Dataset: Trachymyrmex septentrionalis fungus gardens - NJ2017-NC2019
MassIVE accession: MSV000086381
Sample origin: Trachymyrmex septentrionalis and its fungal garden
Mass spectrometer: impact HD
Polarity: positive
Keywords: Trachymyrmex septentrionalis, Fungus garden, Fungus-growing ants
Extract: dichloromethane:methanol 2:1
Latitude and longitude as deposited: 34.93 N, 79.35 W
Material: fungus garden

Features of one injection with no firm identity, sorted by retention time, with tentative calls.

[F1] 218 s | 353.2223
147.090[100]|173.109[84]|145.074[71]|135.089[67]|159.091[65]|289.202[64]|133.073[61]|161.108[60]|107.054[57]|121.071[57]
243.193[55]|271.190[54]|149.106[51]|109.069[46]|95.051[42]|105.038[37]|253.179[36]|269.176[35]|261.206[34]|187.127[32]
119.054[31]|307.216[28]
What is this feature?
Neutral losses: CH2O2 to 307.216. Fragments with one fitting formula: 161.108 C10H13N2+.

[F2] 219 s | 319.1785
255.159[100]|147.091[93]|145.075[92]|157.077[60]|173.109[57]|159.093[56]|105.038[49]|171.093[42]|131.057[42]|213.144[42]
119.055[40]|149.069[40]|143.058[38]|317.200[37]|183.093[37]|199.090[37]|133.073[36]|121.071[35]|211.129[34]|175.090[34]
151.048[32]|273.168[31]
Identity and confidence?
No annotation.

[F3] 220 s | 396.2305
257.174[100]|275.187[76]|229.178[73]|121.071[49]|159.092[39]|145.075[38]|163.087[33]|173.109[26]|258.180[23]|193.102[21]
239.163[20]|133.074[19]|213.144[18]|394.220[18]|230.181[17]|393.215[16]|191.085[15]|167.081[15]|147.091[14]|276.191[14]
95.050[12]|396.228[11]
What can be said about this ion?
Unassigned.

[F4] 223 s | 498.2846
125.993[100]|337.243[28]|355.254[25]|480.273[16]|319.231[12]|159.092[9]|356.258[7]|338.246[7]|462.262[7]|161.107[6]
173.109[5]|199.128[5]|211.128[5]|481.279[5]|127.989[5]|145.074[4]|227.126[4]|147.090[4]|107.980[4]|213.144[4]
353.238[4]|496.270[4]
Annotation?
Neutral losses: H2O to 480.273. Fragments with one fitting formula: 161.107 C10H13N2+.

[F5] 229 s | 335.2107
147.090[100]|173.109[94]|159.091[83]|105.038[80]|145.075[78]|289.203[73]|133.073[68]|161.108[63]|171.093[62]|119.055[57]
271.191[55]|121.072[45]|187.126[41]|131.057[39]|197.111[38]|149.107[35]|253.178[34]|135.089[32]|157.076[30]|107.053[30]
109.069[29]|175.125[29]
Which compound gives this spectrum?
Fragments with one fitting formula: 161.108 C10H13N2+, 157.076 C10H9N2+.

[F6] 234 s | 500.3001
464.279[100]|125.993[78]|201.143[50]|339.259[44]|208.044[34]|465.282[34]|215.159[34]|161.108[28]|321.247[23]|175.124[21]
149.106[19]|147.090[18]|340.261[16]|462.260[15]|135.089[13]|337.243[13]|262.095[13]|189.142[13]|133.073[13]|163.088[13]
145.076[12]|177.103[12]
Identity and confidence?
Neutral losses: 2 H2O to 464.279. Fragments with one fitting formula: 161.108 C10H13N2+, 145.076 C9H9N2+.

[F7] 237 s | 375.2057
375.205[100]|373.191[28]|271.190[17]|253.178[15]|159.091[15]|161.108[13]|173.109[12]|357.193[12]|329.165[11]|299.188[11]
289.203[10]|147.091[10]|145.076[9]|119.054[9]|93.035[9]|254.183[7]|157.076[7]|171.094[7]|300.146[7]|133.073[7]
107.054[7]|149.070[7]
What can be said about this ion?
Fragments with one fitting formula: 161.108 C10H13N2+, 157.076 C10H9N2+, 145.076 C9H9N2+.

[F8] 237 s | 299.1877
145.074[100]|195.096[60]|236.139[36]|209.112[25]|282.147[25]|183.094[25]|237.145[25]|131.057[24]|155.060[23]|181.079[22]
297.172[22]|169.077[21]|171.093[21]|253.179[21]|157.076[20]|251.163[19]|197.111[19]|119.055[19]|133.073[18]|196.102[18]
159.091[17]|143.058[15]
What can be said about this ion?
Fragments with one fitting formula: 157.076 C10H9N2+.

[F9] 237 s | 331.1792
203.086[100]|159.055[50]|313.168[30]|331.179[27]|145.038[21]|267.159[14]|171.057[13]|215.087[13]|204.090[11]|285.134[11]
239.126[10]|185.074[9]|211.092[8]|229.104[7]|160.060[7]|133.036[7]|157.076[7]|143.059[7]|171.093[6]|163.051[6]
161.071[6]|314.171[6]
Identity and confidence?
Ranked ion formulas (unconfirmed): C15H28N2O4P+ (score 0.23, explains 51%). Neutral losses: H2O to 313.168. Fragments with one fitting formula: 157.076 C10H9N2+.

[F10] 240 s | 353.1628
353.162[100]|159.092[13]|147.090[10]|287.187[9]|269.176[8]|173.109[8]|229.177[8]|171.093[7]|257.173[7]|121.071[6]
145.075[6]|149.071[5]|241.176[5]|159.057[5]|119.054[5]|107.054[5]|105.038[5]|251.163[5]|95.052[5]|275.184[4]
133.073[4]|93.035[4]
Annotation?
No confident match or formula.

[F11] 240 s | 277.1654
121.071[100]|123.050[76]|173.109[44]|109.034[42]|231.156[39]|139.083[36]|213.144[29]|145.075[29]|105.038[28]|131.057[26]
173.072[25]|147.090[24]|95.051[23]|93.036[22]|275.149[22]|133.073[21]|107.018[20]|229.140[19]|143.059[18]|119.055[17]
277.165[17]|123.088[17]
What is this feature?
Unknown.

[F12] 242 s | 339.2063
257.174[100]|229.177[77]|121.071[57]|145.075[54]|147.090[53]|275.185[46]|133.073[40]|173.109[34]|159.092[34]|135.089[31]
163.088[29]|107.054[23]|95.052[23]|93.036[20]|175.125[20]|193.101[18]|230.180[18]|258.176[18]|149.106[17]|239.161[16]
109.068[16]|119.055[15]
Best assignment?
Unknown.

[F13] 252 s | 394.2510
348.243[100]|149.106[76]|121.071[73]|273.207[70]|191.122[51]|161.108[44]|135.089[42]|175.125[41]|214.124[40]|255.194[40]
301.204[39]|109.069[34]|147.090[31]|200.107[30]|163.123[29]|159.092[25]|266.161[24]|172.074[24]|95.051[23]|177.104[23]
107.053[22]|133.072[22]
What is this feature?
Fragments with one fitting formula: 163.123 C10H15N2+, 161.108 C10H13N2+.

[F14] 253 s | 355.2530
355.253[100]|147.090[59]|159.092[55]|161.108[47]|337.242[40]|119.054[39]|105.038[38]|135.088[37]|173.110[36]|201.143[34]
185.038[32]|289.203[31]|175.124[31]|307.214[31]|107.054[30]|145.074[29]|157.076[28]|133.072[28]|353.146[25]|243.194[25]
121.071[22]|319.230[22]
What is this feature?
Neutral losses: H2O to 337.242, 2 H2O to 319.230.

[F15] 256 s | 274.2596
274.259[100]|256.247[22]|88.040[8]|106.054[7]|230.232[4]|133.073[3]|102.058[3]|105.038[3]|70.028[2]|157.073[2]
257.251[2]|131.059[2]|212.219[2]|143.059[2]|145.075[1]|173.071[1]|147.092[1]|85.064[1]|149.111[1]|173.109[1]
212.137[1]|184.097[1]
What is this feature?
Fragments with one fitting formula: 70.028 C3H4NO+.
